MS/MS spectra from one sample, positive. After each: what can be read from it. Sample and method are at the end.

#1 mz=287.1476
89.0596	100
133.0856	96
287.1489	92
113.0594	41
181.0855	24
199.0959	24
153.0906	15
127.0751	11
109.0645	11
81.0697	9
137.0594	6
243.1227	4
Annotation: Tentative composition C14H23O6+. This spectrum alone may not be enough to confirm it. Estimated probability 0.58. Elutes at 3.2 min.
Peaks:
  287.1489 C14H23O6+ (precursor)
  243.1227 C12H19O5+ loss of C2H4O
  199.0959 C10H15O4+ loss of C4H8O2
  181.0855 C10H13O3+
  153.0906 C9H13O2+
  137.0594 C8H9O2+
  133.0856 C6H13O3+
  127.0751 C7H11O2+
  113.0594 C6H9O2+
  109.0645 C7H9O+
  89.0596 C4H9O2+
  81.0697 C6H9+

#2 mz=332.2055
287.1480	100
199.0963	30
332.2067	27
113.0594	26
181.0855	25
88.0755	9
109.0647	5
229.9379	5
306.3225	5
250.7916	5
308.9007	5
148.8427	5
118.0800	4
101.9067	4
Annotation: Likely formula C16H26O6 ([M+NH4]+, ion C16H30NO6+). This scan alone may not settle the call. Estimated probability 0.90. Elutes at 3.3 min.
Peaks:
  332.2067 C16H30NO6+ (precursor)
  287.1480 C14H23O6+ loss of C2H7N
  199.0963 C10H15O4+
  181.0855 C10H13O3+
  113.0594 C6H9O2+
  109.0647 C7H9O+

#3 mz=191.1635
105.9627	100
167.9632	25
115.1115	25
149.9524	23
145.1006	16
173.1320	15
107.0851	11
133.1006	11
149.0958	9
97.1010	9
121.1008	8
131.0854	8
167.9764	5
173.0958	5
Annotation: Composition C10H23O3+; not identified further. This scan alone may not settle the call. Some main peaks are unassigned, so the spectrum may be mixed. Elutes at 3.3 min.

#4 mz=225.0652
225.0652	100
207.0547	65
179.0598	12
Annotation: [M+H]+ of C13H8N2O2, probably phenazine-1-carboxylic acid, O=C(O)c1cccc2nc3ccccc3nc12. Likely class: Diazanaphthalenes. Estimated probability 0.90. Elutes at 3.3 min.
Peaks:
  225.0652 C13H9N2O2+ (precursor)
  207.0547 C13H7N2O+ loss of H2O
  179.0598 C12H7N2+ loss of CH2O2
Structure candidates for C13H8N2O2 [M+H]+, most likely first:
  phenazine-1-carboxylic acid, O=C(O)c1cccc2nc3ccccc3nc12: 90%
  not listed: 10%

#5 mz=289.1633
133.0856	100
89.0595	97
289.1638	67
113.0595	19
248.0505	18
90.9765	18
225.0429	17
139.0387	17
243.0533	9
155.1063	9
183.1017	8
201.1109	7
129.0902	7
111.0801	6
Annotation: Likely formula C14H24O6 ([M+H]+, ion C14H25O6+). This scan alone may not settle the call. Estimated probability 0.85. Elutes at 3.3 min.
Peaks:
  289.1638 C14H25O6+ (precursor)
  201.1109 C10H17O4+ loss of C4H8O2
  183.1017 C10H15O3+
  155.1063 C9H15O2+
  139.0387 C7H7O3+
  133.0856 C6H13O3+
  129.0902 C7H13O2+
  113.0595 C6H9O2+
  111.0801 C7H11O+
  89.0595 C4H9O2+

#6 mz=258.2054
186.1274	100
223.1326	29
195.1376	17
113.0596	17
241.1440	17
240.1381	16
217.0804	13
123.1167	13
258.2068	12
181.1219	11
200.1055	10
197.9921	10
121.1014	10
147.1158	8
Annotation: Composition C14H28NO3+; not identified further. This scan alone may not settle the call. Elutes at 3.1 min.

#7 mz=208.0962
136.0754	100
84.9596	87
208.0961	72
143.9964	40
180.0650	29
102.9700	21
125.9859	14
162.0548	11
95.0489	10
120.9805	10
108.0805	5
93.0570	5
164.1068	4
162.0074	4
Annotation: Likely formula C11H13NO3 ([M+H]+, ion C11H14NO3+). Elutes at 3.2 min.

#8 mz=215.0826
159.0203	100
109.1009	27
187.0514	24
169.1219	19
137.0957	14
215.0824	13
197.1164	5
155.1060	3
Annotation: Tentatively diethoxyphosphorylbenzene, CCOP(=O)(OCC)c1ccccc1 (C10H15O3P, [M+H]+). Estimated probability 0.53. Elutes at 3.2 min.
Peaks:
  215.0824 C10H16O3P+ (precursor)
  187.0514 C8H12O3P+ loss of C2H4
  159.0203 C6H8O3P+ loss of C4H8
  109.1009 C8H13+
Structure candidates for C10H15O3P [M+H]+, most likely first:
  diethoxyphosphorylbenzene, CCOP(=O)(OCC)c1ccccc1: 53%
  not listed: 47%

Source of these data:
Organism or sample type: Homo sapiens
Mass spectrometer: Q Exactive
Study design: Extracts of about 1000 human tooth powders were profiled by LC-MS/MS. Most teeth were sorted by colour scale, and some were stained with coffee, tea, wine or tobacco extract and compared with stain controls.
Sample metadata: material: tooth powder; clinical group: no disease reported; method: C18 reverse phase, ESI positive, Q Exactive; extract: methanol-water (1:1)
Study: phase2 1000 teeth
Keywords: Teeth, Stains
